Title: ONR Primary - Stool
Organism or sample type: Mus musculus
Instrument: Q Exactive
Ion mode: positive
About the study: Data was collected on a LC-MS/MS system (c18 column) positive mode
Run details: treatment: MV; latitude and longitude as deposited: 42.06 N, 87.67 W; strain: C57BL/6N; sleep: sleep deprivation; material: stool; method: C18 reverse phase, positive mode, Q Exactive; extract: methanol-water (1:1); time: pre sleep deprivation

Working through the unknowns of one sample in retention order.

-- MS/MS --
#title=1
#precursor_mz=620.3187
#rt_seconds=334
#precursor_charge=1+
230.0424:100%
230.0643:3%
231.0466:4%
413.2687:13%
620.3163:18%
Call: Best ion formula, uncertain: C29H51NO11P+. Another ion of the same compound would help confirm this. Confidence 0.64.
Peaks:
- 620.3163: C29H51NO11P+ precursor
- 413.2687: C26H37O4+
- 230.0424: C5H13NO7P+

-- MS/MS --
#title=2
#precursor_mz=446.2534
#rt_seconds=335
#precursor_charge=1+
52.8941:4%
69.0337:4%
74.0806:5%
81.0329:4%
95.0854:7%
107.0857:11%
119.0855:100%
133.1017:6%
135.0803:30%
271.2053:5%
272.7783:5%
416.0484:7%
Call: C25H36NO6+; most likely C25H32O6 as [M+NH4]+. No structure assigned. Confidence 0.86.
Ranked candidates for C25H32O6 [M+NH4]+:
- Cc1ccc(C2OC(C(O)CO)C3OC(c4ccc(C)c(C)c4)OC(C)C3O2)cc1C (0.13)
- Cc1ccc(C2OC3COC(c4ccc(C(C)C)cc4)OC3C(C(O)CO)O2)cc1C (0.09)
- Cc1ccc(C2OCC3OC(c4ccc(C(C)C)cc4)OC(C(O)CO)C3O2)cc1C (0.05)
- none of these (0.73)
Peaks:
- 271.2053: C19H27O+
- 135.0803: C9H11O+
- 133.1017: C10H13+
- 119.0855: C9H11+
- 107.0857: C8H11+
- 95.0854: C7H11+
- 81.0329: C5H5O+
- 69.0337: C4H5O+

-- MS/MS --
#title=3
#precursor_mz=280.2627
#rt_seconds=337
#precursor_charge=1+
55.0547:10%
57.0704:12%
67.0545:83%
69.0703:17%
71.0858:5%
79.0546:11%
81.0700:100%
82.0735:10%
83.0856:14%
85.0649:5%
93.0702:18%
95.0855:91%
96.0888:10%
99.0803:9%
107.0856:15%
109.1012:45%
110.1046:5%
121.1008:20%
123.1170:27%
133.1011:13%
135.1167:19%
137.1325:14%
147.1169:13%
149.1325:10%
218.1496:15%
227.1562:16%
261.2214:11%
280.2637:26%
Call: Best ion formula, uncertain: C18H34NO+. Confidence 0.74.
Peaks:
- 280.2637: C18H34NO+ precursor
- 149.1325: C11H17+
- 147.1169: C11H15+
- 137.1325: C10H17+
- 135.1167: C10H15+
- 133.1011: C10H13+
- 123.1170: C9H15+
- 121.1008: C9H13+
- 109.1012: C8H13+
- 107.0856: C8H11+
- 99.0803: C6H11O+
- 95.0855: C7H11+
- 93.0702: C7H9+
- 85.0649: C5H9O+
- 83.0856: C6H11+
- 81.0700: C6H9+
- 79.0546: C6H7+
- 71.0858: C5H11+
- 69.0703: C5H9+
- 67.0545: C5H7+
- 57.0704: C4H9+
- 55.0547: C4H7+

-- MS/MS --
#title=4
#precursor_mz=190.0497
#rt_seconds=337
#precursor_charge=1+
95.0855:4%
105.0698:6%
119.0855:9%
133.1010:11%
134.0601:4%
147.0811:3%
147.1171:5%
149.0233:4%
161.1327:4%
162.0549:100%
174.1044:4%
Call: [M+H]+ of C10H7NO3; best candidate, uncertain: Kynurenic acid, O=C(O)c1cc(=O)c2ccccc2[nH]1. Confidence 0.56.
Ranked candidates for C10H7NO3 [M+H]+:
- Kynurenic acid, O=C(O)c1cc(=O)c2ccccc2[nH]1 (0.56)
- none of these (0.44)
Peaks:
- 162.0549: C9H8NO2+ (loss of CO)

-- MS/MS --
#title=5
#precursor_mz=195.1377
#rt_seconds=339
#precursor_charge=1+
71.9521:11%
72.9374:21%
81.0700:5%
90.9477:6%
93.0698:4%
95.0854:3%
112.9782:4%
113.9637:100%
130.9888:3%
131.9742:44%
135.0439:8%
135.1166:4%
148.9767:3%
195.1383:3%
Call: C12H19O2+; most likely C12H18O2 as [M+H]+. No structure assigned. Some main peaks are unassigned, so the spectrum may be mixed.

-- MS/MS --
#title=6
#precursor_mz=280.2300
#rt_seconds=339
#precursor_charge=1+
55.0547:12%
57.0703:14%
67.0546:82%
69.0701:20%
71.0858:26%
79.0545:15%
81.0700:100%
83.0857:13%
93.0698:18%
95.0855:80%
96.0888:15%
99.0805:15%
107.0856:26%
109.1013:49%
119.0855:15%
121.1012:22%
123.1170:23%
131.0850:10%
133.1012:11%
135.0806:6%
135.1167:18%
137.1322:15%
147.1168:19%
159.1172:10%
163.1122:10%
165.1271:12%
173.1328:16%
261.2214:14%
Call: Fragments with one fitting formula: 79.0545 C6H7+, 71.0858 C5H11+, 69.0701 C5H9+, 67.0546 C5H7+, 57.0703 C4H9+, 55.0547 C4H7+.

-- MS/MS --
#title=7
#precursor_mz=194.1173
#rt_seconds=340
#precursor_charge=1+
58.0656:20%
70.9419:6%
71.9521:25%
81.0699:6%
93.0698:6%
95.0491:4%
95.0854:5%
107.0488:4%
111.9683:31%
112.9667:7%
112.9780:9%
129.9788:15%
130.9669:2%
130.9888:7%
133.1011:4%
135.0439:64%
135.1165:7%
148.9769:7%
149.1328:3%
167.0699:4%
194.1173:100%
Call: C11H16NO2+; most likely C11H16NO2 as [M]+. No structure assigned.

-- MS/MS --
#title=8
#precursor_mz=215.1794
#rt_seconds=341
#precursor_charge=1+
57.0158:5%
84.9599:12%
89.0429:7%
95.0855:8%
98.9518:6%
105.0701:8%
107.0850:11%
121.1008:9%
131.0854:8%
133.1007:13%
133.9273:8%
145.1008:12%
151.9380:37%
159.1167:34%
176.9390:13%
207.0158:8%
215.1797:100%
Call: Ion formula C16H23+; adduct and structure open. Confidence 0.93.
Peaks:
- 215.1797: C16H23+ precursor
- 159.1167: C12H15+ (loss of C4H8)
- 145.1008: C11H13+ (loss of C5H10)
- 133.1007: C10H13+ (loss of C6H10)
- 131.0854: C10H11+ (loss of C6H12)
- 121.1008: C9H13+ (loss of C7H10)
- 107.0850: C8H11+
- 105.0701: C8H9+
- 95.0855: C7H11+

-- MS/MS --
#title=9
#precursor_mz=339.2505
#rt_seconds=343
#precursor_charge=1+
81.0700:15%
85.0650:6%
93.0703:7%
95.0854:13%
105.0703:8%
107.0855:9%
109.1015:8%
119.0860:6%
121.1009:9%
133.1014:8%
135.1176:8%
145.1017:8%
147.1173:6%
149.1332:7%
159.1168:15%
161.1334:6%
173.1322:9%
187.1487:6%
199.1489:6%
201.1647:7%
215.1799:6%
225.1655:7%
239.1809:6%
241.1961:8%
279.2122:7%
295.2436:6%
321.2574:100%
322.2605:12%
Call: Best ion formula, uncertain: C18H36NaO4+. The call may need more than this one scan.

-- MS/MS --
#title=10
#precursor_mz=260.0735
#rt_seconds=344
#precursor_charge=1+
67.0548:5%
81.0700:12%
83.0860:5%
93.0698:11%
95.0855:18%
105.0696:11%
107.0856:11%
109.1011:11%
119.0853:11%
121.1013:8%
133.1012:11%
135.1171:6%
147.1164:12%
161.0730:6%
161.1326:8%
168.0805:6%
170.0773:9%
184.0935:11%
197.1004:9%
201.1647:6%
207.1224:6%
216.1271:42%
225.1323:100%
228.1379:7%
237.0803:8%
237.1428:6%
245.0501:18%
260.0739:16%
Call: Ion formula C14H14NO2S+; adduct and structure open. This scan alone may not settle the call. Some main peaks are unassigned, so the spectrum may be mixed.

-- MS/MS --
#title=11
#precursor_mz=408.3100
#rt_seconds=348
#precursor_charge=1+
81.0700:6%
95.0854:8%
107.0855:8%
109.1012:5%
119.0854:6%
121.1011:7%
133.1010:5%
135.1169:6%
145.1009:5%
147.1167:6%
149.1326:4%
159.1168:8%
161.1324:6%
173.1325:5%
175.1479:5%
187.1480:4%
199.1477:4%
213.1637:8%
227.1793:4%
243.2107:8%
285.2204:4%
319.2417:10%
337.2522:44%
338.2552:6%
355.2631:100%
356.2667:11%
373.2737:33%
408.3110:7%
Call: [M+NH4]+ of C24H38O4; a weak lead is 7alpha-hydroxy-3-oxo-5beta-cholan-24-oate, CC(CCC(=O)O)C1CCC2C3C(O)CC4CC(=O)CCC4(C)C3CCC12C or something close to it. Class: Steroids and steroid derivatives. Confidence 0.68.
Ranked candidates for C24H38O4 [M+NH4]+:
- Apocholic acid, CC(CCC(=O)O)C1CCC2=C3CCC4CC(O)CCC4(C)C3CC(O)C21C (0.30)
- 7alpha-hydroxy-3-oxo-5beta-cholan-24-oate, CC(CCC(=O)O)C1CCC2C3C(O)CC4CC(=O)CCC4(C)C3CCC12C (0.12)
- none of these (0.58)
Peaks:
- 408.3110: C24H42NO4+ precursor
- 373.2737: C24H37O3+ (loss of H2O + NH3)
- 355.2631: C24H35O2+ (loss of 2 H2O + NH3)
- 337.2522: C24H33O+ (loss of H9NO3)
- 319.2417: C24H31+ (loss of H11NO4)
- 243.2107: C18H27+
- 213.1637: C16H21+
- 175.1479: C13H19+
- 173.1325: C13H17+
- 161.1324: C12H17+
- 159.1168: C12H15+
- 149.1326: C11H17+
- 147.1167: C11H15+
- 145.1009: C11H13+
- 135.1169: C10H15+
- 133.1010: C10H13+
- 121.1011: C9H13+
- 119.0854: C9H11+
- 109.1012: C8H13+
- 107.0855: C8H11+
- 95.0854: C7H11+
- 81.0700: C6H9+

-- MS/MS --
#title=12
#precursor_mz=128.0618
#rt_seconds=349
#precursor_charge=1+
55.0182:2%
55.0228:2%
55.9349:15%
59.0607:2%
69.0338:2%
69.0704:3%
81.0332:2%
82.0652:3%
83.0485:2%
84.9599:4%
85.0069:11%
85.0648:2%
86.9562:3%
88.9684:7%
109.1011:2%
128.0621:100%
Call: Likely inorganic or metal-containing ion. This scan alone may not settle the call. Confidence 0.78.

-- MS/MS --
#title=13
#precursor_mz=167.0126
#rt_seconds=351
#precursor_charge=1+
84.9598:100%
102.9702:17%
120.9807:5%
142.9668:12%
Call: Likely inorganic or metal-containing ion. Confidence 0.80.

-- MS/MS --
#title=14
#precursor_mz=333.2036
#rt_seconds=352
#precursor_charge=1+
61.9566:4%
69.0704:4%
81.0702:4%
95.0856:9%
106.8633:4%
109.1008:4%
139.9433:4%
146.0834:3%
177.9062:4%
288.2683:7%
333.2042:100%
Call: Best ion formula, uncertain: C18H30NaO4+. This scan alone may not settle the call.

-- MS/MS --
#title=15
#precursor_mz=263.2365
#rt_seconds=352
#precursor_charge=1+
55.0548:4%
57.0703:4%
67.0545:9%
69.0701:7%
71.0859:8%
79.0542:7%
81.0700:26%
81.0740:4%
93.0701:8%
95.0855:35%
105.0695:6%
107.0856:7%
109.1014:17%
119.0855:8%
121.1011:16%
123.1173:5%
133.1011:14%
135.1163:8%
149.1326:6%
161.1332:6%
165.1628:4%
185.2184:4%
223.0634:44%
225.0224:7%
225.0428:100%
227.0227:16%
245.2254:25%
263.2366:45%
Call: Ion formula C18H31O+; adduct and structure open.

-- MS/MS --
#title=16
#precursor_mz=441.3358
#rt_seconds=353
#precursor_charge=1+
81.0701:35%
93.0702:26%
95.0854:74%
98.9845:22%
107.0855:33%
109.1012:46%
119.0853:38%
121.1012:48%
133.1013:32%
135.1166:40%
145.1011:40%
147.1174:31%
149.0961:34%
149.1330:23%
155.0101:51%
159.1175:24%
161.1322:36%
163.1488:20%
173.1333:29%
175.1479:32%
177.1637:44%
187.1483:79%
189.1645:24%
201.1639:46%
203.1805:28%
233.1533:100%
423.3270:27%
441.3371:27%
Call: Ion formula C29H45O3+; adduct and structure open. This scan alone may not settle the call. Confidence 0.98.
Ranked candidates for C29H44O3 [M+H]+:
- Akebonic Acid, C=C1CCC2(C(=O)O)CCC3(C)C(=CCC4C5(C)CCC(O)C(C)(C)C5CCC43C)C2C1 (0.11)
- none of these (0.89)
Peaks:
- 441.3371: C29H45O3+ precursor
- 423.3270: C29H43O2+ (loss of H2O)
- 233.1533: C15H21O2+
- 201.1639: C15H21+
- 189.1645: C14H21+
- 187.1483: C14H19+
- 177.1637: C13H21+
- 175.1479: C13H19+
- 173.1333: C13H17+
- 163.1488: C12H19+
- 161.1322: C12H17+
- 159.1175: C12H15+
- 149.1330: C11H17+
- 149.0961: C10H13O+
- 147.1174: C11H15+
- 145.1011: C11H13+
- 135.1166: C10H15+
- 133.1013: C10H13+
- 121.1012: C9H13+
- 119.0853: C9H11+
- 109.1012: C8H13+
- 107.0855: C8H11+
- 95.0854: C7H11+
- 93.0702: C7H9+
- 81.0701: C6H9+

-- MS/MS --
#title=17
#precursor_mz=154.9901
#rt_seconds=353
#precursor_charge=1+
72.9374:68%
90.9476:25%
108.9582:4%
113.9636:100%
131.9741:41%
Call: Likely inorganic or metal-containing ion. Confidence 0.80.

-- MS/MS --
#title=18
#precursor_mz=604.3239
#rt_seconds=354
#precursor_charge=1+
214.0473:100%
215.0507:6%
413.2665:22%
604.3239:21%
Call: Best ion formula, uncertain: C34H47NNaO7+. Confidence 0.64.
Ranked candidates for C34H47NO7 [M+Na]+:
- CC(CCC(=O)O)C1CCC2C3C(O)CC4CC(OC(=O)CC5C(=O)Nc6ccccc65)CCC4(C)C3CC(O)C12C (in silico) (0.23)
- none of these (0.77)
Peaks:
- 604.3239: C34H47NNaO7+ precursor
- 413.2665: C24H38NaO4+
- 214.0473: C10H9NNaO3+

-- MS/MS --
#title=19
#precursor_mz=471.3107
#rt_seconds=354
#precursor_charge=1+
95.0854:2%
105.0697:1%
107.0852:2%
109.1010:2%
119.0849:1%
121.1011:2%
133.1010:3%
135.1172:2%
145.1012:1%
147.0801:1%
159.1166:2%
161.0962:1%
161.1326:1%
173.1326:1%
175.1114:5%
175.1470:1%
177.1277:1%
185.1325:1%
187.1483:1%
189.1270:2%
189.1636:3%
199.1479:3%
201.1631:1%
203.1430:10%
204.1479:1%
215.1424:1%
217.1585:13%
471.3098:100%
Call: C29H43O5+; most likely C29H42O5 as [M+H]+. No structure assigned. Confidence 0.89.
Peaks:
- 471.3098: C29H43O5+ precursor
- 217.1585: C15H21O+
- 215.1424: C15H19O+
- 203.1430: C14H19O+
- 201.1631: C15H21+
- 199.1479: C15H19+
- 189.1636: C14H21+
- 189.1270: C13H17O+
- 187.1483: C14H19+
- 185.1325: C14H17+
- 177.1277: C12H17O+
- 175.1114: C12H15O+
- 173.1326: C13H17+
- 161.1326: C12H17+
- 161.0962: C11H13O+
- 159.1166: C12H15+
- 147.0801: C10H11O+
- 145.1012: C11H13+
- 135.1172: C10H15+
- 133.1010: C10H13+
- 121.1011: C9H13+
- 119.0849: C9H11+
- 109.1010: C8H13+
- 107.0852: C8H11+
- 105.0697: C8H9+
- 95.0854: C7H11+
